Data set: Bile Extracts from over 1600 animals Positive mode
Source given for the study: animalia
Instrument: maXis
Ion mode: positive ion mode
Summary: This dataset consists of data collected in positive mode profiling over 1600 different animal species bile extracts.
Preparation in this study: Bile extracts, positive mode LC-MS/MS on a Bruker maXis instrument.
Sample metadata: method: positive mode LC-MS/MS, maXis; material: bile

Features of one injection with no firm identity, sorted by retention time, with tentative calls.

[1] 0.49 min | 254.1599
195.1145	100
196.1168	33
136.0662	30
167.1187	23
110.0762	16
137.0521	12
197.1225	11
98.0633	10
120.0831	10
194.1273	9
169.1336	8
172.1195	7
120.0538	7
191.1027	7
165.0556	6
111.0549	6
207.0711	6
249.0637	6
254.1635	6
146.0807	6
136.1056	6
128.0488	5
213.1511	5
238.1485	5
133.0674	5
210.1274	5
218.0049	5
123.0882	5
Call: Best ion formula, uncertain: C11H20N5O2+. A better scan would help confirm this.

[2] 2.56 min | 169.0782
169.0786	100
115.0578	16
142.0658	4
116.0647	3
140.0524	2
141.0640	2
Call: Low-mass fragments fit 142.0658 C10H8N+. Formula candidates: C8H13N2S+ (68% of fragment height). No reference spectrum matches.

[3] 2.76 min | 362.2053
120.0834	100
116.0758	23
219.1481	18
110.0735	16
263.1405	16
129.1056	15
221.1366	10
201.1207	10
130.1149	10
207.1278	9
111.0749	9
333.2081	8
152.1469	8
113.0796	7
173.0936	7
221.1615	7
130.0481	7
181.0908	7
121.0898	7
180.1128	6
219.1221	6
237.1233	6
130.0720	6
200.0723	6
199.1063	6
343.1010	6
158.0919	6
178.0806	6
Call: Best ion formula, uncertain: C19H28N3O4+. A better scan would help confirm this. Some main peaks are unassigned, so the spectrum may be mixed.

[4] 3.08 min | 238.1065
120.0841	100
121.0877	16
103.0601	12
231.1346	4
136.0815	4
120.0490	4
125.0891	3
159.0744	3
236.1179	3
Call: The ion is C12H16NO4+. A better scan would help confirm this. Some main peaks are unassigned, so the spectrum may be mixed.

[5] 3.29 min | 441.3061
185.1663	100 [C10H21N2O+]
213.1606	63 [C11H21N2O2+]
116.0718	36 [C5H10NO2+]
120.0830	29
268.1132	25
229.1552	24 [C11H21N2O3+]
136.0763	23 [C8H10NO+]
181.0986	18
213.0670	15 [C12H9N2O2+]
129.1078	10
213.1245	10 [C10H17N2O3+]
186.1713	9
166.0642	9 [C12H8N+]
209.0948	9 [C15H13O+]
231.1081	8 [C8H15N4O4+]
112.0857	8 [C5H10N3+]
165.0516	8 [C4H9N2O5+]
250.0879	7
110.0656	7
214.1511	7
223.1524	7
175.1154	7
171.0842	6
183.1519	6
187.1428	6 [C9H19N2O2+]
201.1226	6 [C9H17N2O3+]
186.1103	6
230.1597	6
Call: Ion C22H41N4O5+, likely [M+H]+ of C22H40N4O5; structure open. A better scan would help confirm this.

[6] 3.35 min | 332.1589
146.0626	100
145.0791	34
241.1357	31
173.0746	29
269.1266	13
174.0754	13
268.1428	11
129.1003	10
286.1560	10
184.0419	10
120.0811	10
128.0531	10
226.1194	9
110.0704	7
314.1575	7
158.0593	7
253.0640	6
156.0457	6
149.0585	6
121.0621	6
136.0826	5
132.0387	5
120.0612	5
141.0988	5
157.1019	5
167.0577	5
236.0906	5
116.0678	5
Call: Best ion formula, uncertain: C17H22N3O4+. Some main peaks are unassigned, so the spectrum may be mixed.

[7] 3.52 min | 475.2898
219.1491	100 [C13H19N2O+]
247.1451	80 [C14H19N2O2+]
229.1585	60 [C16H21O+]
120.0853	34
220.1552	24
116.0721	22
248.1477	15
201.1267	7 [C14H17O+]
219.0998	7
121.0859	6
229.1120	6
197.1255	5 [C5H17N4O4+]
166.0842	5
247.0842	5
136.0771	5
185.1037	5 [C7H13N4O2+]
143.1224	5
360.2167	5 [C21H30NO4+]
110.0772	5
199.1863	4
169.1345	4 [C9H17N2O+]
185.1292	4 [C9H17N2O2+]
354.1003	4
230.1581	4
172.1160	4
173.1264	4
220.1170	4
215.1480	4
Call: Best ion formula, uncertain: C25H39N4O5+.
Structure candidates for C25H38N4O5 [M+H]+, most likely first: CCC(C)C(NC(=O)C(NC(=O)C(N)Cc1ccccc1)C(C)C)C(=O)N1CCCC1C(=O)O (in silico) 0.05 | CC(C)CC(NC(=O)C(NC(=O)C(N)Cc1ccccc1)C(C)C)C(=O)N1CCCC1C(=O)O (in silico) 0.05 | CC(C)CC(NC(=O)C(Cc1ccccc1)NC(=O)C(N)C(C)C)C(=O)N1CCCC1C(=O)O (in silico) 0.03 | other 0.87

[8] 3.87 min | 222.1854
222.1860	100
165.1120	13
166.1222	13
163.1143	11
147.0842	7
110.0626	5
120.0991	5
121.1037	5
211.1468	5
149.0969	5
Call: Ion C14H24NO+, likely [M+H]+ of C14H23NO; structure open.

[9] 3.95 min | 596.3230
148.0053	100 [C4H6NO3S+]
542.2888	68
464.2891	42
524.2748	26
543.2935	24
560.2974	18
184.0802	17
525.2772	16
203.1380	12
544.2960	12
339.2562	11
417.2692	11
560.2583	10
502.2294	10
169.1042	9 [C10H17S+]
464.2242	9
391.3096	9
321.2508	8
213.1584	8
233.1712	8
542.2192	8
399.2530	8
239.1756	8
340.2551	8
204.0274	7
465.2922	7
561.2867	7
173.1239	7
Call: [M+Na]+ of C29H51NO8S; a weak lead is CC(CCC(O)C(C)C(=O)NCCS(=O)(=O)O)C1CCC2C3C(O)CC4CC(O)CCC4(C)C3CC(O)C12C or something close to it. Class: Steroids and steroid derivatives.
Structure candidates for C29H51NO8S [M+Na]+, most likely first: CC(CCC(O)C(C)C(=O)NCCS(=O)(=O)O)C1CCC2C3C(O)CC4CC(O)CCC4(C)C3CC(O)C12C 0.20 | other 0.80

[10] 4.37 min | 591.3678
520.3076	100 [C29H46NO5S+]
502.2972	82 [C29H44NO4S+]
253.1932	52 [C19H25+]
521.3128	39
503.3000	36
236.0594	24 [C8H14NO5S+]
321.2560	24
126.0239	23
377.2807	21
395.2951	14
538.3179	13 [C29H48NO6S+]
281.2234	13
227.1805	10
504.3047	9
349.2830	9 [C21H37N2O2+]
213.1642	8 [C16H21+]
254.1979	8
522.3099	8
264.0911	8 [C10H18NO5S+]
322.2614	8
159.1180	7 [C12H15+]
215.1794	7 [C16H23+]
248.0946	7 [C10H18NO4S+]
576.2587	6
241.1927	6
378.2840	6
255.2115	5
339.2652	5 [C19H35N2O3+]
Call: Tentatively CC(CCC(O)C(C)C(=O)NCCS(=O)(=O)O)C1CCC2C3C(O)CC4CC(O)CCC4(C)C3CC(O)C12C (C29H51NO8S, [M+NH4]+). Class: Steroids and steroid derivatives.
Structure candidates for C29H51NO8S [M+NH4]+, most likely first: CC(CCC(O)C(C)C(=O)NCCS(=O)(=O)O)C1CCC2C3C(O)CC4CC(O)CCC4(C)C3CC(O)C12C 0.58 | other 0.42

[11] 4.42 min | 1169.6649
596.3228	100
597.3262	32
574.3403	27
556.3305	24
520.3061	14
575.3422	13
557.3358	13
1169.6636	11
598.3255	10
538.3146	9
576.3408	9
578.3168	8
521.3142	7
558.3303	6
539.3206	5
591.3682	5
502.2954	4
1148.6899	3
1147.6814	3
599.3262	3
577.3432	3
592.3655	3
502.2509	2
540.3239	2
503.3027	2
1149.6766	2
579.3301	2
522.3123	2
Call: Best ion formula, uncertain: C58H102N2NaO16S2+. Another ion of the same compound would help confirm this. Some main peaks are unassigned, so the spectrum may be mixed.

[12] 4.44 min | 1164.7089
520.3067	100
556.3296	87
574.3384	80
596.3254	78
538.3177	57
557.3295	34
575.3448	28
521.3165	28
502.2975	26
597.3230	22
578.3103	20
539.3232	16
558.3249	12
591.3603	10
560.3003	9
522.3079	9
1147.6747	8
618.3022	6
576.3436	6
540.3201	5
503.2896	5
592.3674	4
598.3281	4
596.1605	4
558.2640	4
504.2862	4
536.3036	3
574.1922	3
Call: The ion is C58H106N3O16S2+. Another ion of the same compound would help confirm this. Some main peaks are unassigned, so the spectrum may be mixed.

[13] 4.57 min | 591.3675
502.2960	100 [C29H44NO4S+]
520.3064	84 [C29H46NO5S+]
253.1922	49 [C14H25N2O2+]
126.0262	47
521.3103	45 [C26H49O8S+]
236.0592	38 [C8H14NO5S+]
540.2745	36
148.0066	33 [C4H6NO3S+]
503.3084	28
395.2908	26
377.2737	24
321.2597	23
415.2498	22
264.0862	22 [C13H14NO5+]
281.2289	17 [C18H33S+]
500.2798	17
319.2458	16
518.2930	16
254.2041	16
558.2858	16
213.1620	15 [C16H21+]
147.1226	14
251.1813	14
576.2816	13
522.2603	13
215.1822	13 [C13H27S+]
522.3059	13 [C25H48NO8S+]
157.1017	12 [C12H13+]
Call: [M+NH4]+ of C29H51NO8S; a weak lead is CC(CCC(O)C(C)C(=O)NCCS(=O)(=O)O)C1CCC2C3C(O)CC4CC(O)CCC4(C)C3CC(O)C12C or something close to it. Class: Steroids and steroid derivatives.
Structure candidates for C29H51NO8S [M+NH4]+, most likely first: CC(CCC(O)C(C)C(=O)NCCS(=O)(=O)O)C1CCC2C3C(O)CC4CC(O)CCC4(C)C3CC(O)C12C 0.24 | other 0.76

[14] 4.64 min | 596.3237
148.0071	100 [C4H6NO3S+]
560.3018	76
542.2860	75
540.2734	61
415.2599	35
524.2817	28
543.2995	26
560.2529	24
541.2739	23
561.3046	18
578.3158	17 [C29H49NNaO7S+]
173.9814	16 [C3H5NNaO4S+]
542.2233	16
558.2809	13
319.2370	13
412.3129	12
523.2661	11 [C26H44NaO7S+]
540.2077	11
258.0420	11
522.2675	10
594.2793	10
204.0340	10 [C7H10NO4S+]
579.3226	10
561.2416	9
416.2798	9
347.2729	9
522.2216	8
204.0096	8
Call: [M+Na]+ of C29H51NO8S; a weak lead is CC(CCC(O)C(C)C(=O)NCCS(=O)(=O)O)C1CCC2C3C(O)CC4CC(O)CCC4(C)C3CC(O)C12C or something close to it. Class: Steroids and steroid derivatives.
Structure candidates for C29H51NO8S [M+Na]+, most likely first: CC(CCC(O)C(C)C(=O)NCCS(=O)(=O)O)C1CCC2C3C(O)CC4CC(O)CCC4(C)C3CC(O)C12C 0.21 | other 0.79

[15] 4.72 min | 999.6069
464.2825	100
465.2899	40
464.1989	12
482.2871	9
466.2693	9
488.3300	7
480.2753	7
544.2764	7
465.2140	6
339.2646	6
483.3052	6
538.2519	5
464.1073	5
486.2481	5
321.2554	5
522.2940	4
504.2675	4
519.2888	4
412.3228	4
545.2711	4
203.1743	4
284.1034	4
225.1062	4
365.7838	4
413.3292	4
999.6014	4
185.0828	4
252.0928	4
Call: Best ion formula, uncertain: C52H91N2O12S2+.

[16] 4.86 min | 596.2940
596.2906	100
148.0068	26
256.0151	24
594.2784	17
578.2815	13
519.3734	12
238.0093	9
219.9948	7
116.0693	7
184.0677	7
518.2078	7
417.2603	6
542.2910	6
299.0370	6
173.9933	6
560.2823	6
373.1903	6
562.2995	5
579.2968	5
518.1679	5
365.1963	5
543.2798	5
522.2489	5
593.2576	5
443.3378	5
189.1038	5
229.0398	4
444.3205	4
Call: Neutral losses: H2O to 578.2815. Low-mass fragments fit 116.0693 C5H10NO2+. Formula candidates: C30H47NO9P+ (86% of fragment height). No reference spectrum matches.

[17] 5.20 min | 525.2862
427.3152	100 [C26H44NaO3+]
445.3325	34
428.3106	25
445.2747	13 [C25H42NaO3S+]
184.0760	12
281.2749	8
301.1080	8
301.0834	7
283.2469	7 [C18H35S+]
305.1708	6 [C16H26NaO4+]
210.2261	6
259.2427	6
506.3633	5
446.3480	5
206.1916	5
428.2552	5
443.3106	5 [C26H44NaO4+]
523.2639	5
121.0589	5
446.3129	5
252.1787	5
104.0921	4
211.1409	4
427.1440	4
176.0731	4
200.1871	4
270.2685	4
Call: Ion C26H46NaO7S+, likely [M+Na]+ of C26H46O7S; structure open. Class: Steroids and steroid derivatives. A better scan would help confirm this.

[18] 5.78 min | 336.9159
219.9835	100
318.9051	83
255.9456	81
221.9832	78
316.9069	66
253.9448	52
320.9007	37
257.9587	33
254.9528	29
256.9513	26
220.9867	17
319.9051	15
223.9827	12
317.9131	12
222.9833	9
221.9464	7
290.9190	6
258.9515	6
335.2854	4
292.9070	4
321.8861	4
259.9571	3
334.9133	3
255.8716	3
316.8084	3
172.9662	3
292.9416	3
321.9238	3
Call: Reads as inorganic or metal-containing ion. A better scan would help confirm this.

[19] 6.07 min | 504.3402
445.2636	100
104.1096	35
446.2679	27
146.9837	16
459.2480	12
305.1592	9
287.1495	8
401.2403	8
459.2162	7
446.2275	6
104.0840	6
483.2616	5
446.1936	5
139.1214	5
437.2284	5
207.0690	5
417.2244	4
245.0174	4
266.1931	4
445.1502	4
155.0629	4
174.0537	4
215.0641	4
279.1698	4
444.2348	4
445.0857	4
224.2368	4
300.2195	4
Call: Best ion formula, uncertain: C24H52NNaO6P+. A better scan would help confirm this. Some main peaks are unassigned, so the spectrum may be mixed.
